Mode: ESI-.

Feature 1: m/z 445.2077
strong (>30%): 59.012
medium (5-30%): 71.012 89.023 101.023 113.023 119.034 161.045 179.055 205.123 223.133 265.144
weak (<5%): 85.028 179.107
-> Ion formula probably C21H33O10-. The call may need more than this one scan. Energy setting: 27.5.

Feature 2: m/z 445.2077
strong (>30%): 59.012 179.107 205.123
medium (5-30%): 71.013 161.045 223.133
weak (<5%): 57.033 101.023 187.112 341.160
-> Ion formula probably C21H33O10-. The call may need more than this one scan. Energy setting: 27.5.

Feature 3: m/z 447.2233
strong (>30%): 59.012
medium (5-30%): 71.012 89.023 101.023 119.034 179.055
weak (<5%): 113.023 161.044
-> Ion formula probably C21H35O10-. The call may need more than this one scan. Energy setting: 27.5.

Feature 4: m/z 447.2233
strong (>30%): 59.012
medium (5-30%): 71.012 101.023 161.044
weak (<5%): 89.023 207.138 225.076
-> Ion formula probably C21H35O10-. The call may need more than this one scan. Energy setting: 27.5.

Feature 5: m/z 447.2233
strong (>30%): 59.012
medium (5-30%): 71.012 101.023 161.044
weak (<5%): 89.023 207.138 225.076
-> Ion formula probably C21H35O10-. The call may need more than this one scan. Energy setting: 27.5.

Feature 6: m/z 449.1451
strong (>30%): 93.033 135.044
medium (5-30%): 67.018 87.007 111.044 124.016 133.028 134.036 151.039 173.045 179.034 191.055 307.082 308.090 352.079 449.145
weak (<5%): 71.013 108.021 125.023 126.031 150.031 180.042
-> Ion formula probably C22H25O10-. The call may need more than this one scan. Energy setting: 27.5.

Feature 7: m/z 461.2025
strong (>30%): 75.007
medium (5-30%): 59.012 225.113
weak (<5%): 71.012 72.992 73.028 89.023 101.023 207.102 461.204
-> Ion formula C21H33O11-; adduct and structure open. Energy setting: 27.5.

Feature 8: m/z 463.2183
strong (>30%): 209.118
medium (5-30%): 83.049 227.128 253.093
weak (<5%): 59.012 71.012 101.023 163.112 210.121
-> Ion formula probably C21H35O11-. The call may need more than this one scan. Energy setting: 27.5.

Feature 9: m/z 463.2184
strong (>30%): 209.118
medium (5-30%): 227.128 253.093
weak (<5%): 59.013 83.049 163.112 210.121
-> Ion formula probably C21H35O11-. The call may need more than this one scan. Energy setting: 27.5.

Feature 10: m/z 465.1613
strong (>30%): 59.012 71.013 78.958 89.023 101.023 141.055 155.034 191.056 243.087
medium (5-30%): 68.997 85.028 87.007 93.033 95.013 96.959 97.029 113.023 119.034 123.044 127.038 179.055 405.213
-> Ion formula C19H29O13-; adduct and structure open. Energy setting: 27.5.

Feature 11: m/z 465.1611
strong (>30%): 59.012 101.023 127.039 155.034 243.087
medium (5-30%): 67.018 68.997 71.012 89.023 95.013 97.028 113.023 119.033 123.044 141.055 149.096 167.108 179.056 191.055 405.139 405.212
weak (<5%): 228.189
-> Neutral losses: C12H20O10 to 141.055. Assigned ions: 179.056 C6H11O6-, 167.108 C10H15O2-. Ion formula C19H29O13-; adduct and structure open. Energy setting: 27.5.

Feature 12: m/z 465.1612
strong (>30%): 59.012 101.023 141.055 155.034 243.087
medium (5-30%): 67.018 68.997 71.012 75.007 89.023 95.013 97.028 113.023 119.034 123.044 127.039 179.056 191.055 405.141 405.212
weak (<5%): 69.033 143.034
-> Neutral losses: C2H4O2 to 405.141. Fragment formulas: 405.141 C17H25O11-, 243.087 C11H15O6-, 179.056 C6H11O6-. Ion formula C19H29O13-; adduct and structure open. Energy setting: 27.5.

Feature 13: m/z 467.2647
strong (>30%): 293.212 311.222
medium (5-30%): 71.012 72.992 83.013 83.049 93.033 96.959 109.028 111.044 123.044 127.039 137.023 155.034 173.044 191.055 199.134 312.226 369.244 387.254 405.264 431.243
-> Main product ions: 387.254 C24H35O4-, 369.244 C24H33O3-, 293.212 C18H29O3-, 199.134 C11H19O3-. Ion C25H39O8-, likely [M-H]- of C25H40O8; structure open. Energy setting: 27.5.

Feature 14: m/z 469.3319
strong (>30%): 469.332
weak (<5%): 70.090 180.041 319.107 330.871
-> Ion formula C30H45O4-; adduct and structure open. Energy setting: 27.5.

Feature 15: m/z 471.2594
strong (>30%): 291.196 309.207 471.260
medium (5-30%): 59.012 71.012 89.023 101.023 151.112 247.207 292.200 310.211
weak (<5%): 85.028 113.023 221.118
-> Neutral losses: C6H10O5 to 309.207, C6H12O6 to 291.196. Energy setting: 27.5.

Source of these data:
Species named by the depositors: Hydrangea macrophylla
MS platform: Q Exactive
Project: Reference metabolome of Hydrangea macrophylla, several tissues, redundant spectra removed
